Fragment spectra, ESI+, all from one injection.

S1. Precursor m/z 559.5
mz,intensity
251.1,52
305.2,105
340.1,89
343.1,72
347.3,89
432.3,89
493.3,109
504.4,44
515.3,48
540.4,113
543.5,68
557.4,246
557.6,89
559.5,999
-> Tentative composition C34H68N2NaO2+. This ion alone may not settle the call. It comes off at 11.9 min.

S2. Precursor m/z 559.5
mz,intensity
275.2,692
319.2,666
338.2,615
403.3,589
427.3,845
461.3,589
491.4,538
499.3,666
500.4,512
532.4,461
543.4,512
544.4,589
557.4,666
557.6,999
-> Tentative composition C34H68N2NaO2+. This ion alone may not settle the call. It comes off at 11.9 min.

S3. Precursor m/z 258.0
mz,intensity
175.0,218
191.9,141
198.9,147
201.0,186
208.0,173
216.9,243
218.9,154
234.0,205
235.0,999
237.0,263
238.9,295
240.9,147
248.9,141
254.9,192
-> Reads as inorganic or metal-containing ion. Confidence 0.65. It comes off at 12.4 min.

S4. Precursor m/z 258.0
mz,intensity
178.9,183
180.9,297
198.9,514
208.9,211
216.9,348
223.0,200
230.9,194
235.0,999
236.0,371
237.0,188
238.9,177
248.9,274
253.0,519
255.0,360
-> Reads as inorganic or metal-containing ion. Confidence 0.65. It comes off at 12.4 min.

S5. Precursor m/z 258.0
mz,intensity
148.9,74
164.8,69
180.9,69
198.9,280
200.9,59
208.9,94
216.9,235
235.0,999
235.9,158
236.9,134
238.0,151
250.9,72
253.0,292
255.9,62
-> Reads as inorganic or metal-containing ion. Confidence 0.65. It comes off at 12.5 min.

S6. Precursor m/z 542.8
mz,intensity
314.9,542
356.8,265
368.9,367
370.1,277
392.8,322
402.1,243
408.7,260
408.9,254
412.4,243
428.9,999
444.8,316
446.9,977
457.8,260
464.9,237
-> Reads as inorganic or metal-containing ion. Confidence 0.65. It comes off at 12.7 min.

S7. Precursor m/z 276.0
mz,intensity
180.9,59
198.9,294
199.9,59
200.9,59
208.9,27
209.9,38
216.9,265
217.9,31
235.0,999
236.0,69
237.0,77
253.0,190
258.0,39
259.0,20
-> Reads as inorganic or metal-containing ion. Confidence 0.80. It comes off at 12.7 min.

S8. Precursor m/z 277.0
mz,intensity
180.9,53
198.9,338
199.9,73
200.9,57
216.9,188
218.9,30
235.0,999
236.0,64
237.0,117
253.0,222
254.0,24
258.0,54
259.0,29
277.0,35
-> Reads as inorganic or metal-containing ion. Confidence 0.80. It comes off at 12.7 min.

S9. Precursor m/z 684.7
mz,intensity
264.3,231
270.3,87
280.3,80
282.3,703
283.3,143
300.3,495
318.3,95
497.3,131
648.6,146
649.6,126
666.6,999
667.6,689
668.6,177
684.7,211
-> Ion formula C42H86NO5+; adduct and structure open. It comes off at 13.5 min.

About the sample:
Sample origin: Cyanobacteria
Instrument: microTOF LC
Preparation in this study: Crude extracts and 75% and 100% MeOH fractions after C8 chromatography; analysed by LC-MS on a microTOF LC instrument.
Run details: material: culture extract; method: microTOF LC; setting: freshwater
Study: Freshwater Cyanobacteria Crudes and Fractions University of Hawaii at Manoa
